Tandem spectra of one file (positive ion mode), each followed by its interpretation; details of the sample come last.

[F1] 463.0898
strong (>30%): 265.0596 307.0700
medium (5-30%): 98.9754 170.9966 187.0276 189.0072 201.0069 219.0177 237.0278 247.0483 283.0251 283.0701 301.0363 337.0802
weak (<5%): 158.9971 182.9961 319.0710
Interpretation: Precursor loses C6H10O5 to 301.0363, C6H12O6 to 283.0251. Elutes at 0.4 min.

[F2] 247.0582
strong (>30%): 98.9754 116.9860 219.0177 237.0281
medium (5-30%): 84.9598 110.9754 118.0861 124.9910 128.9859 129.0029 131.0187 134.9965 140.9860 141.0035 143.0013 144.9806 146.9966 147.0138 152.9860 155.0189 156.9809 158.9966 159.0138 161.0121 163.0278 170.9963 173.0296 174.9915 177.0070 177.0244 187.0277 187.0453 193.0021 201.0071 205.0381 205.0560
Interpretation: Probably not a sample metabolite as such: calcium adduct ion, CaC5H16N2O5Na+. Elutes at 0.4 min.

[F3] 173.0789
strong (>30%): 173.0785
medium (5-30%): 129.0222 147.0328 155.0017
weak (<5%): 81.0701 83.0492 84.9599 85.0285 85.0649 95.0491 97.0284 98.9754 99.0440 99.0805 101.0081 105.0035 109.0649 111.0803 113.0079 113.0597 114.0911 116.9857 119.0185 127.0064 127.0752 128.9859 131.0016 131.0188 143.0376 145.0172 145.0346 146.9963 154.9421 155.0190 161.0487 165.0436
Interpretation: Low-mass fragments fit 127.0752 C7H11O2+, 113.0597 C6H9O2+, 111.0803 C7H11O+, 99.0440 C5H7O2+, 97.0284 C5H5O2+, 95.0491 C6H7O+, 85.0285 C4H5O2+, 83.0492 C5H7O+. Elutes at 0.4 min.

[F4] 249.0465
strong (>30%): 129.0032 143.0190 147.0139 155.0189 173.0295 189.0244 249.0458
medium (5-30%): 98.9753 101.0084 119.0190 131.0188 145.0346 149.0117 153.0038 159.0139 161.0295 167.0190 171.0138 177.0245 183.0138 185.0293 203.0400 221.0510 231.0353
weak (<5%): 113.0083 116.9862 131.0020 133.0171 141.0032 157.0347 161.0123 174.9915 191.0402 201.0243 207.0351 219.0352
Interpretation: Precursor loses CO to 221.0510, C2H4O2 to 189.0244, CH2O2 + H2O to 185.0293. Elutes at 0.4 min.

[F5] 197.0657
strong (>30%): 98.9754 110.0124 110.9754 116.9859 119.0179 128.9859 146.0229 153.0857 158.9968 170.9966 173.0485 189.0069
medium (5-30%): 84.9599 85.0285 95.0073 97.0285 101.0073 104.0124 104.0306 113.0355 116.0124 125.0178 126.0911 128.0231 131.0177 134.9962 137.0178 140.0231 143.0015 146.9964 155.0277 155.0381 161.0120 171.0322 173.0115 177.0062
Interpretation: Tentative composition C6H13O7+. Much of the strong signal is not assigned to this ion. Elutes at 0.4 min.

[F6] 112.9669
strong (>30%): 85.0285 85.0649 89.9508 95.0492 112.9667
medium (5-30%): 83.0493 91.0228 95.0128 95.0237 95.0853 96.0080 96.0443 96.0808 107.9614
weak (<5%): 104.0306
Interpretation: Not annotated. Elutes at 0.4 min.

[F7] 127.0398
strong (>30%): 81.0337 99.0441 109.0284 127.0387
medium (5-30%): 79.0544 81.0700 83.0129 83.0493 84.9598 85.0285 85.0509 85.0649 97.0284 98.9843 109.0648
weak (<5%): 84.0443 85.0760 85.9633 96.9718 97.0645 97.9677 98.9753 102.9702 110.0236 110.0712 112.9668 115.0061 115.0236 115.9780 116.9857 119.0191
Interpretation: Precursor loses H2O to 109.0284, CO to 99.0441, C2H2O to 85.0285, CH2O2 to 81.0337. Low-mass fragments fit 109.0284 C6H5O2+, 99.0441 C5H7O2+, 97.0284 C5H5O2+, 85.0285 C4H5O2+, 83.0493 C5H7O+, 83.0129 C4H3O2+, 81.0337 C5H5O+, 79.0544 C6H7+. Elutes at 0.4 min.

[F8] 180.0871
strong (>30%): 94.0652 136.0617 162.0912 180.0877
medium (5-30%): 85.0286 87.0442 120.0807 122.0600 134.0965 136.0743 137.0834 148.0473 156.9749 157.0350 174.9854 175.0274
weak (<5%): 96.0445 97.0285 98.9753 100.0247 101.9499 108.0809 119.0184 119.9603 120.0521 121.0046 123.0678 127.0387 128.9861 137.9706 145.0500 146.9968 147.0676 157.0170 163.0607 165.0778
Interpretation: Composition C6H14NO5+; not identified further. A better scan would help confirm this. Elutes at 0.4 min.

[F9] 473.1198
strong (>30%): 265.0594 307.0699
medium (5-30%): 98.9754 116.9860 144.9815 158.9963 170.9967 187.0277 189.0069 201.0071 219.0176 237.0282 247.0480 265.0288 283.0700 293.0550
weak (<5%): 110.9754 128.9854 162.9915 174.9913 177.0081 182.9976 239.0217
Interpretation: Precursor loses C6H12O6 to 293.0550. Formula candidates: C14H27N4O10P2+ (100% of fragment height). If right, neutral C14H26N4O10P2, [M+H]+. Under C14H27N4O10P2+: fragment formulas: 247.0480 C8H12N2O5P+, 237.0282 C4H15O7P2+, 219.0176 C4H13O6P2+, 201.0071 C4H11O5P2+, 189.0069 C3H11O5P2+, 187.0277 C4H13O4P2+, 170.9967 C3H9O4P2+, 144.9815 CH7O4P2+, 116.9860 H7O3P2+. Elutes at 0.4 min.

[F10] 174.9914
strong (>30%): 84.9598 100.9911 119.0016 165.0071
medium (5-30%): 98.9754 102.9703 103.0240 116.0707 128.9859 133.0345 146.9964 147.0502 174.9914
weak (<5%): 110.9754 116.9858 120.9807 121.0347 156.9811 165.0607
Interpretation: Reads as metal adduct ion. Elutes at 0.4 min.

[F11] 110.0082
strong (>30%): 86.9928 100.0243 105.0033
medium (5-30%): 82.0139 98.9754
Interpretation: Probably not a sample metabolite as such: magnesium adduct ion, MgC3H4NO2+. Elutes at 0.3 min.

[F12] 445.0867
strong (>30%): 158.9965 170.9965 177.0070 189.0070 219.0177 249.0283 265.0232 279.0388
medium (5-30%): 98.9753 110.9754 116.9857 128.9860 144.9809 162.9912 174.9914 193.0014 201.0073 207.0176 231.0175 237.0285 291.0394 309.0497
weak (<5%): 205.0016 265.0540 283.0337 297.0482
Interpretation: Precursor loses C6H12O6 to 265.0232. Formula candidates: C11H27O14P2+ (94% of fragment height). Elutes at 0.3 min.

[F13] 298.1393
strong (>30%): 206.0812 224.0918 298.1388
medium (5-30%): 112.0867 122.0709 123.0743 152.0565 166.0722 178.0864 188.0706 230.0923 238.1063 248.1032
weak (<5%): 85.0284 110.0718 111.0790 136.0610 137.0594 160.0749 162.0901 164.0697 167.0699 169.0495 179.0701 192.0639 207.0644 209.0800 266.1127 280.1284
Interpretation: Tentative composition C13H20N3O5+. Elutes at 0.4 min.
Fragment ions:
85.0284 C4H5O2+
112.0867 C5H10N3+
122.0709 C6H8N3+
137.0594 C8H9O2+
160.0749 C10H10NO+
164.0697 C9H10NO2+
167.0699 C9H11O3+
169.0495 C8H9O4+
178.0864 C10H12NO2+
179.0701 C10H11O3+
188.0706 C11H10NO2+
206.0812 C11H12NO3+ (loss of C2H8N2O2)
207.0644 C11H11O4+ (loss of C2H9N3O)
209.0800 C11H13O4+ (loss of C2H7N3O)
224.0918 C11H14NO4+ (loss of C2H6N2O)
230.0923 C12H12N3O2+ (loss of CH8O3)
238.1063 C12H16NO4+ (loss of CH4N2O)
248.1032 C12H14N3O3+ (loss of CH6O2)
266.1127 C12H16N3O4+ (loss of CH4O)
280.1284 C13H18N3O4+ (loss of H2O)
298.1388 precursor

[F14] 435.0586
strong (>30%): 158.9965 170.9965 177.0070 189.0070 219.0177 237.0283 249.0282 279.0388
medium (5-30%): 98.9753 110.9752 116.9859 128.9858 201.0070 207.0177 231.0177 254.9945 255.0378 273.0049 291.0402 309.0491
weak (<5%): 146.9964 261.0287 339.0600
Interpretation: Reads as metal adduct ion. Elutes at 0.3 min.

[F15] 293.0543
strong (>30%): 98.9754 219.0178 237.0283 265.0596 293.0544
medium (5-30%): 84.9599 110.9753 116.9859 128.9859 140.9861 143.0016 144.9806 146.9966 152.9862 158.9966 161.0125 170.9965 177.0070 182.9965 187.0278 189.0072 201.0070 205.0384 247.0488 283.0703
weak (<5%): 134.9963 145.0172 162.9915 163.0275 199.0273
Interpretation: Probably not a sample metabolite as such: calcium adduct ion, CaC9H17O8+. Elutes at 0.4 min.

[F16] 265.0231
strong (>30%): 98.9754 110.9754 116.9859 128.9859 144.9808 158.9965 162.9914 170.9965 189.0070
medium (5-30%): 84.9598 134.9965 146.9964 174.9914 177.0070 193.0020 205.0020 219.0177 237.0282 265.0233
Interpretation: Probably not a sample metabolite as such: calcium adduct ion, CaC7H13O8+. Elutes at 0.3 min.

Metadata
Organism listed for the study: Homo sapiens
Mass spectrometer: Q Exactive
Sample: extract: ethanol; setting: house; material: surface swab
Project: Homechem LCMS data
Tags: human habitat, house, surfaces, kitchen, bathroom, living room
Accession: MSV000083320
